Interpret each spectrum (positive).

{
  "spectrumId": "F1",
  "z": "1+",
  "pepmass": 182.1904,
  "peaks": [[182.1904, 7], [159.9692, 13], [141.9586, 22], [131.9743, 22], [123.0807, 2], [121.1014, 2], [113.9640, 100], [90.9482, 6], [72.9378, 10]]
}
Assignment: The ion is C12H24N+. Much of the strong signal is not assigned to this ion. It comes off at 165 s.

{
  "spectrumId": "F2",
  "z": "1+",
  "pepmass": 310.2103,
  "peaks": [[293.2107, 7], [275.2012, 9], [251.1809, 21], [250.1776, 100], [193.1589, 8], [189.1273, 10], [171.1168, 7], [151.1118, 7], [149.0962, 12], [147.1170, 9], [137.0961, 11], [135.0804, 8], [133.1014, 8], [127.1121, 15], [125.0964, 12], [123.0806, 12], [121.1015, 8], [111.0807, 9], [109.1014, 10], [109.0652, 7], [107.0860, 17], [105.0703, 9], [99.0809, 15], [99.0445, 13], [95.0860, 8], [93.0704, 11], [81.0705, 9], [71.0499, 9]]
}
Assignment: Small ions: 127.1121 C8H15O+, 125.0964 C8H13O+, 111.0807 C7H11O+, 109.1014 C8H13+, 109.0652 C7H9O+, 107.0860 C8H11+, 105.0703 C8H9+, 99.0809 C6H11O+, 99.0445 C5H7O2+, 95.0860 C7H11+, 93.0704 C7H9+. No confident formula. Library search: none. It comes off at 198 s.

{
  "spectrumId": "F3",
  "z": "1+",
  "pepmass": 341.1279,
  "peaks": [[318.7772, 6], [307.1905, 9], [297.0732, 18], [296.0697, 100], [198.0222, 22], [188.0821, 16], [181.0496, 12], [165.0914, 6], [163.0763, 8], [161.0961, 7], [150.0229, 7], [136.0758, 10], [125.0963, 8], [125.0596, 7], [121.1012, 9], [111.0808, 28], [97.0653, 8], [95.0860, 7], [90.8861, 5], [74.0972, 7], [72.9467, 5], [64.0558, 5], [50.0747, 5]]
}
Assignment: Mass differences fit C2H7N to 296.0697. Small ions: 165.0914 C10H13O2+, 161.0961 C11H13O+, 136.0758 C8H10NO+, 125.0963 C8H13O+, 125.0596 C7H9O2+, 121.1012 C9H13+, 111.0808 C7H11O+, 97.0653 C6H9O+, 95.0860 C7H11+. Ranked ion formulas (unconfirmed): C14H21N4O4S+ (score 0.24, explains 71%). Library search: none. It comes off at 189 s.

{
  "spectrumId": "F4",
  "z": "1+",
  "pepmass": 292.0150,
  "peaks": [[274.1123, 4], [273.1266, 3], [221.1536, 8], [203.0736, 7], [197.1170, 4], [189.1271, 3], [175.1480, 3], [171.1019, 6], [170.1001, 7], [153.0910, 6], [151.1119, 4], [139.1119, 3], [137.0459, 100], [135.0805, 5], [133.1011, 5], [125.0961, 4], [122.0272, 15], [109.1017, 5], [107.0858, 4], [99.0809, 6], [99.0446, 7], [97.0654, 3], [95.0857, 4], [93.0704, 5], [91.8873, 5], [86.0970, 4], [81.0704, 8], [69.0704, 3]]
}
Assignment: The ion is C10H11KN3O3S+. Another ion of the same compound would help confirm this. It comes off at 178 s.

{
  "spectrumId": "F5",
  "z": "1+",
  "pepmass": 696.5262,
  "peaks": [[545.5861, 8], [342.9520, 8], [310.2815, 16], [309.2786, 100, "C20H37O2+"], [193.0671, 7], [153.1921, 7], [150.1824, 7], [133.0861, 17, "C6H13O3+"], [91.8871, 25], [89.0603, 18, "C4H9O2+"], [71.0493, 6, "C4H7O+"]]
}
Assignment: [M+NH4]+ of C36H70O11; a weak lead is CCCCCCCCC=CCCCCCCCC(=O)OCCOCCOCCOCCOCCOCCOCCOCCOCCO or something close to it. A better scan would help confirm this. It comes off at 416 s.
Chance of each structure for C36H70O11 [M+NH4]+: 0.51 CCCCCCCCC=CCCCCCCCC(=O)OCCOCCOCCOCCOCCOCCOCCOCCOCCO; 0.49 something else

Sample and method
Source: Homo sapiens
MS platform: Q Exactive
Study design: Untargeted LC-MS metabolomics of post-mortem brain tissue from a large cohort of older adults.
Sample metadata: material: brain tissue
Data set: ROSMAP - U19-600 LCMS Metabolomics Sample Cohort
